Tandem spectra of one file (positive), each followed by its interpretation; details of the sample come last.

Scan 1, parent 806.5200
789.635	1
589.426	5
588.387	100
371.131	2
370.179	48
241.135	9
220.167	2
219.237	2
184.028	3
Likely formula C48H69N3O6 ([M+Na]+, ion C48H69N3NaO6+). Class: Benzene and substituted derivatives. This scan alone may not settle the call. Estimated probability 0.75. Observed at 3439 s.
Structure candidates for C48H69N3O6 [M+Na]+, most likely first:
- Irganox 3114, CC(C)(C)c1cc(Cn2c(=O)n(Cc3cc(C(C)(C)C)c(O)c(C(C)(C)C)c3)c(=O)n(Cc3cc(C(C)(C)C)c(O)c(C(C)(C)C)c3)c2=O)cc(C(C)(C)C)c1O: 30%
- none of these: 70%

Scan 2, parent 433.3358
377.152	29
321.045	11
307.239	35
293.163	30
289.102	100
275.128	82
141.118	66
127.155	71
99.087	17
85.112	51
Best ion formula, uncertain: C25H46NaO4+. Another ion of the same compound would help confirm this. Much of the strong signal is not assigned to this ion. Observed at 3314 s.

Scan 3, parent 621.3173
565.905	4
565.258	100	C29H43O7P2+
509.216	42
453.117	5
433.176	11	C23H31O4P2+
335.201	17
279.101	5
271.202	13
241.170	8
215.118	4
Likely formula C33H50O7P2 ([M+H]+, ion C33H51O7P2+). This scan alone may not settle the call. Estimated probability 0.89. Observed at 3384 s.
Structure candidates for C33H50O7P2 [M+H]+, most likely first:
- CC(C)(C)c1ccc(OP2OCC3(CO2)COP(=O)(Oc2ccc(C(C)(C)C)cc2C(C)(C)C)OC3)c(C(C)(C)C)c1: 29%
- CC(C)(C)c1ccc(OP2(=O)OCC3(CO2)COP(=O)(c2ccc(C(C)(C)C)cc2C(C)(C)C)OC3)c(C(C)(C)C)c1 (in silico): 3%
- none of these: 68%

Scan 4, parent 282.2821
282.282	100	C18H36NO+ precursor
265.256	27	C18H33O+
247.245	29	C18H31+
149.134	9	C11H17+
135.118	9	C10H15+
128.108	9	C7H14NO+
114.093	11	C6H12NO+
111.118	10	C8H15+
97.102	13	C7H13+
95.087	8	C7H11+
A weak lead: FA 18:1 amide, C18H35NO, [M+H]+. Estimated probability 0.53. Observed at 3419 s.

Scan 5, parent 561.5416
544.514	100	C36H66NO2+
527.487	94
526.504	49	C36H64NO+
418.409	22	C28H52NO+
282.282	30	C18H36NO+
280.267	29	C18H34NO+
263.240	48	C18H31O+
245.229	35	C18H29+
109.102	30	C8H13+
95.087	32	C7H11+
Likely formula C36H68N2O2 ([M+H]+, ion C36H69N2O2+). Estimated probability 0.81. Observed at 3434 s.

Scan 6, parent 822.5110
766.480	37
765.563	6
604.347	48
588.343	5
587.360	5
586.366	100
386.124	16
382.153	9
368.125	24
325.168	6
Likely formula C48H69N3O7 ([M+Na]+, ion C48H69N3NaO7+). This scan alone may not settle the call. Estimated probability 0.83. Observed at 3374 s.
Structure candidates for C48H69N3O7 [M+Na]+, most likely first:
- CC(C)(C)c1cc(Cn2c(=O)n(Cc3cc(C(C)(C)C)c(O)c(C(C)(C)C)c3)c(=O)n(Cc3cc(C(C)(C)C)c(O)c(C(C)(C)CO)c3)c2=O)cc(C(C)(C)C)c1O (in silico): 5%
- CC(C)(C)c1cc(Cn2c(=O)n(Cc3cc(C(C)(C)C)c(O)c(C(C)(C)C)c3)c(=O)n(C(O)c3cc(C(C)(C)C)c(O)c(C(C)(C)C)c3)c2=O)cc(C(C)(C)C)c1O (in silico): 3%
- CC(C)(C)c1cc(Cn2c(=O)n(Cc3cc(C(C)(C)C)c(O)c(C(C)(C)C)c3)c(=O)n(Cc3cc(C(C)(C)C)c(O)c(C(C)(C)C)c3O)c2=O)cc(C(C)(C)C)c1O (in silico): 3%
- none of these: 89%

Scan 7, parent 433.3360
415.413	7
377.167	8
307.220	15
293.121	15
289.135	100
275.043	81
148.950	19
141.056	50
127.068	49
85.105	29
Best ion formula, uncertain: C25H46NaO4+. Another ion of the same compound would help confirm this. Much of the strong signal is not assigned to this ion. Observed at 3377 s.

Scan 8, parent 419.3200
401.382	37
383.370	23
363.108	17
149.025	100	C8H5O3+
137.134	17	C10H17+
123.118	17	C9H15+
121.102	22	C9H13+
117.011	39
109.102	32	C8H13+
95.086	29	C7H11+
Best ion formula, uncertain: C26H43O4+. Estimated probability 0.57. Observed at 3353 s.

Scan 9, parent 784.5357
767.619	10
766.659	8
643.719	20
625.645	6
566.456	13
565.527	8
564.425	6
261.210	6	C14H29O4+
260.170	7	C16H22NO2+
184.057	100	C3H10N3O6+
Likely formula C48H69N3O6 ([M+H]+, ion C48H70N3O6+). Class: Benzene and substituted derivatives. Another ion of the same compound would help confirm this. Estimated probability 0.75. Observed at 3439 s.

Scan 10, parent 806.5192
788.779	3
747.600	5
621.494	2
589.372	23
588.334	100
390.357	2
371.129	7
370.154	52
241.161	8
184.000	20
Likely formula C48H69N3O6 ([M+Na]+, ion C48H69N3NaO6+). Class: Benzene and substituted derivatives. This scan alone may not settle the call. Estimated probability 0.75. Observed at 3302 s.
Structure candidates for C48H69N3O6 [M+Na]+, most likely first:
- Irganox 3114, CC(C)(C)c1cc(Cn2c(=O)n(Cc3cc(C(C)(C)C)c(O)c(C(C)(C)C)c3)c(=O)n(Cc3cc(C(C)(C)C)c(O)c(C(C)(C)C)c3)c2=O)cc(C(C)(C)C)c1O: 30%
- none of these: 70%

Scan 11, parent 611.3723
611.372	3	C40H52O3P+ precursor
555.308	30	C36H44O3P+
499.245	100	C32H36O3P+
443.182	10	C28H28O3P+
Best ion formula, uncertain: C40H52O3P+. Class: Benzene and substituted derivatives. Estimated probability 0.66. Observed at 3344 s.
Structure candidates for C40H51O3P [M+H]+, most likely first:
- CC(C)(C)c1ccc(OP(Oc2ccc(-c3ccccc3)cc2)Oc2ccc(C(C)(C)C)cc2C(C)(C)C)c(C(C)(C)C)c1 (in silico): 10%
- none of these: 90%

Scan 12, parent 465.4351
465.433	37	C30H57O3+ precursor
411.388	38	C26H51O3+
393.377	48	C26H49O2+
375.366	78	C26H47O+
137.134	37	C10H17+
123.118	64	C9H15+
111.118	68	C8H15+
109.102	99	C8H13+
97.102	100	C7H13+
95.087	98	C7H11+
Best ion formula, uncertain: C30H57O3+. Estimated probability 0.58. Observed at 3426 s.

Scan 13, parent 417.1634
417.163	100	C19H31O6P2+ precursor
361.100	19	C15H23O6P2+
305.037	8	C11H15O6P2+
279.117	4
229.005	22
210.994	5	C5H9O5P2+
165.033	16
147.118	16	C11H15+
147.022	15	C5H8O3P+
117.011	41
[M+H]+ of C19H30O6P2; a weak lead is CC(C)(C)c1ccc(OP2OCC3(COP(O)OC3)CO2)c(C(C)(C)C)c1 or something close to it. Estimated probability 0.52. Observed at 3338 s.
Structure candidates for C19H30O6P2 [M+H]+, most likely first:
- CC(C)(C)c1ccc(OP2OCC3(COP(O)OC3)CO2)c(C(C)(C)C)c1: 35%
- CC(C)(C)c1cccc(C(C)(C)C)c1OP1OCC2(COP(O)OC2)CO1 (in silico): 3%
- none of these: 62%

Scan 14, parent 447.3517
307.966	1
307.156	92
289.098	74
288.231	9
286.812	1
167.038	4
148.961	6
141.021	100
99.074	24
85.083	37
Best ion formula, uncertain: C28H47O4+. This scan alone may not settle the call. Much of the strong signal is not assigned to this ion. Observed at 3413 s.

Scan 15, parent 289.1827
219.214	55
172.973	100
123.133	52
Best ion formula, uncertain: C18H25O3+. This scan alone may not settle the call. Observed at 3423 s.

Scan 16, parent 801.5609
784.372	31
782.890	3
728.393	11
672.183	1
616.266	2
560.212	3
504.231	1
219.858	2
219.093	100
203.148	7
Likely formula C48H69N3O6 ([M+NH4]+, ion C48H73N4O6+). Another ion of the same compound would help confirm this. Estimated probability 0.71. Observed at 3321 s.

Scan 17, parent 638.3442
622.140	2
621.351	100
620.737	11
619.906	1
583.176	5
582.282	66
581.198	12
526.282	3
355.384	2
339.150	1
Best ion formula, uncertain: C33H54NO7P2+. Another ion of the same compound would help confirm this. Much of the strong signal is not assigned to this ion. Observed at 3385 s.

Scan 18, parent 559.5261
559.526	22	C36H67N2O2+ precursor
542.499	100	C36H64NO2+
525.472	51
524.489	40	C36H62NO+
507.461	13
430.409	18	C29H52NO+
416.393	41	C28H50NO+
402.377	9	C27H48NO+
399.366	7	C28H47O+
109.102	7	C8H13+
Best ion formula, uncertain: C36H67N2O2+. Estimated probability 0.81. Observed at 3378 s.

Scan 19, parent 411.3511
411.351	65	C25H47O4+ precursor
393.340	15	C25H45O3+
357.304	100	C21H41O4+
339.293	28	C21H39O3+
321.282	49	C21H37O2+
303.271	19
293.287	27	C20H37O+
275.276	16	C20H35+
109.102	15	C8H13+
95.087	17	C7H11+
Best ion formula, uncertain: C25H47O4+. Estimated probability 0.74. Observed at 3375 s.

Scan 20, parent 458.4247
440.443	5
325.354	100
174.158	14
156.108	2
The ion is C27H56NO4+. This scan alone may not settle the call. Observed at 3282 s.

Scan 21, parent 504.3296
487.301	28	C29H44O4P+
448.273	3
431.239	81	C25H36O4P+
422.409	2
392.210	3
375.176	100	C21H28O4P+
325.313	2
319.113	8	C17H20O4P+
238.122	4
108.045	5
Best ion formula, uncertain: C29H47NO4P+. Estimated probability 0.59. Observed at 3326 s.
Structure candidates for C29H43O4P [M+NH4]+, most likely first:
- CC(C)(C)c1cc2c(c(C(C)(C)C)c1)OP(=O)(O)Oc1c(cc(C(C)(C)C)cc1C(C)(C)C)C2: 47%
- none of these: 53%

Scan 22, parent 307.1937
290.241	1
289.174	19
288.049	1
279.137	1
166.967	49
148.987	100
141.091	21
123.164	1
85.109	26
The ion is C18H27O4+. This scan alone may not settle the call. Much of the strong signal is not assigned to this ion. Observed at 3416 s.

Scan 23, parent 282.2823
282.282	100	C18H36NO+ precursor
265.256	29	C18H33O+
247.245	30	C18H31+
149.134	9	C11H17+
135.118	9	C10H15+
128.108	9	C7H14NO+
114.093	11	C6H12NO+
111.118	10	C8H15+
97.102	14	C7H13+
95.087	9	C7H11+
A weak lead: FA 18:1 amide, C18H35NO, [M+H]+. Estimated probability 0.53. Observed at 3357 s.

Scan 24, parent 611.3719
611.372	3	C40H52O3P+ precursor
555.308	31	C36H44O3P+
499.245	100	C32H36O3P+
443.182	11	C28H28O3P+
Best ion formula, uncertain: C40H52O3P+. Class: Benzene and substituted derivatives. Estimated probability 0.66. Observed at 3283 s.
Structure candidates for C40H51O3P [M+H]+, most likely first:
- CC(C)(C)c1ccc(OP(Oc2ccc(-c3ccccc3)cc2)Oc2ccc(C(C)(C)C)cc2C(C)(C)C)c(C(C)(C)C)c1 (in silico): 10%
- none of these: 90%

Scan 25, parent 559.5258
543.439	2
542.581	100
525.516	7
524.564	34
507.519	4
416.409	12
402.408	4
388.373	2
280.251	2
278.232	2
Best ion formula, uncertain: C36H67N2O2+. This scan alone may not settle the call. Much of the strong signal is not assigned to this ion. Observed at 3307 s.

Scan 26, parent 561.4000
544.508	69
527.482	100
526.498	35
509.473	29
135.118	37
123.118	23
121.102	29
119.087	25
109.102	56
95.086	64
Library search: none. No confident formula. Observed at 3328 s.

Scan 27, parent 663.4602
663.451	3
607.397	31	C38H56O4P+
551.334	92	C34H48O4P+
495.271	100	C30H40O4P+
469.333	4
439.208	11	C26H32O4P+
405.319	10
217.020	6
[M+H]+ of C42H63O4P, probably Tris(2,4-di-tert-butylphenyl)phosphate, CC(C)(C)c1ccc(OP(=O)(Oc2ccc(C(C)(C)C)cc2C(C)(C)C)Oc2ccc(C(C)(C)C)cc2C(C)(C)C)c(C(C)(C)C)c1. Estimated probability 0.80. Observed at 3414 s.
Structure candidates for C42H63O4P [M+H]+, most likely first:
- Tris(2,4-di-tert-butylphenyl)phosphate, CC(C)(C)c1ccc(OP(=O)(Oc2ccc(C(C)(C)C)cc2C(C)(C)C)Oc2ccc(C(C)(C)C)cc2C(C)(C)C)c(C(C)(C)C)c1: 80%
- tris(3,5-ditert-butylphenyl) phosphate, CC(C)(C)c1cc(OP(=O)(Oc2cc(C(C)(C)C)cc(C(C)(C)C)c2)Oc2cc(C(C)(C)C)cc(C(C)(C)C)c2)cc(C(C)(C)C)c1: 4%
- none of these: 16%

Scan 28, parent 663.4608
607.397	3
551.334	25	C34H48O4P+
495.271	100	C30H40O4P+
439.207	33	C26H32O4P+
383.145	5	C22H24O4P+
[M+H]+ of C42H63O4P; probably Tris(2,4-di-tert-butylphenyl)phosphate, CC(C)(C)c1ccc(OP(=O)(Oc2ccc(C(C)(C)C)cc2C(C)(C)C)Oc2ccc(C(C)(C)C)cc2C(C)(C)C)c(C(C)(C)C)c1 or a near isomer. Estimated probability 0.85. Observed at 3354 s.
Structure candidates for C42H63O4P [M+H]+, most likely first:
- Tris(2,4-di-tert-butylphenyl)phosphate, CC(C)(C)c1ccc(OP(=O)(Oc2ccc(C(C)(C)C)cc2C(C)(C)C)Oc2ccc(C(C)(C)C)cc2C(C)(C)C)c(C(C)(C)C)c1: 37%
- tris(3,5-ditert-butylphenyl) phosphate, CC(C)(C)c1cc(OP(=O)(Oc2cc(C(C)(C)C)cc(C(C)(C)C)c2)Oc2cc(C(C)(C)C)cc(C(C)(C)C)c2)cc(C(C)(C)C)c1: 4%
- none of these: 59%

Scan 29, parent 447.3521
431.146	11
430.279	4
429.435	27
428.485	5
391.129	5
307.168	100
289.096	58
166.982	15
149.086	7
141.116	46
Best ion formula, uncertain: C28H47O4+. This scan alone may not settle the call. Much of the strong signal is not assigned to this ion. Observed at 3352 s.

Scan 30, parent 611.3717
611.372	2	C40H52O3P+ precursor
555.308	30	C36H44O3P+
499.245	100	C32H36O3P+
443.182	11	C28H28O3P+
Best ion formula, uncertain: C40H52O3P+. Estimated probability 0.66. Observed at 3406 s.
Structure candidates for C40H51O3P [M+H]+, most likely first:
- CC(C)(C)c1ccc(OP(Oc2ccc(-c3ccccc3)cc2)Oc2ccc(C(C)(C)C)cc2C(C)(C)C)c(C(C)(C)C)c1 (in silico): 10%
- none of these: 90%

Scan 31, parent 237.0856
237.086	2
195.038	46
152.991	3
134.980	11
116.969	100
Likely calcium adduct ion: CaC8H21O3S+. Estimated probability 0.93. Observed at 3310 s.

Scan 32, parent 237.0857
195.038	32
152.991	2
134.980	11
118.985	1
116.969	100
Likely calcium adduct ion: CaC8H21O3S+. Estimated probability 0.93. Observed at 3380 s.

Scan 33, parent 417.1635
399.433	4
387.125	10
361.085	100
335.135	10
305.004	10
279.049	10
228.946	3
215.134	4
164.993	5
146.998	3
The ion is C19H31O6P2+. This scan alone may not settle the call. Much of the strong signal is not assigned to this ion. Observed at 3402 s.

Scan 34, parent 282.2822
282.282	100	C18H36NO+ precursor
265.256	28	C18H33O+
247.245	30	C18H31+
149.134	9	C11H17+
135.118	10	C10H15+
128.108	9	C7H14NO+
114.093	11	C6H12NO+
111.118	11	C8H15+
97.102	15	C7H13+
95.087	8	C7H11+
A weak lead: FA 18:1 amide, C18H35NO, [M+H]+. Estimated probability 0.53. Observed at 3294 s.

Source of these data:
Organism or sample type: Mus musculus
Mass spectrometer: LTQ Orbitrap Velos
Study design: Lipidomics of mouse dendritic cells infected with wild-type West Nile virus (NY strain), compared with mock-inoculated and untreated cells. Cells were sampled over a time course from 0 to 24 hours with two biological replicates per condition.
Preparation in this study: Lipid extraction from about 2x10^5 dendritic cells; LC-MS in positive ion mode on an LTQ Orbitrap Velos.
Run details: method: lipidomics, positive mode, LTQ Orbitrap Velos; material: dendritic cells; time: 12 h; treatment: West Nile virus wild type (WNV-NY)
Dataset: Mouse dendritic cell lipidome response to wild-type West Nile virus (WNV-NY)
Keywords: omics, proteomics, West Nile virus
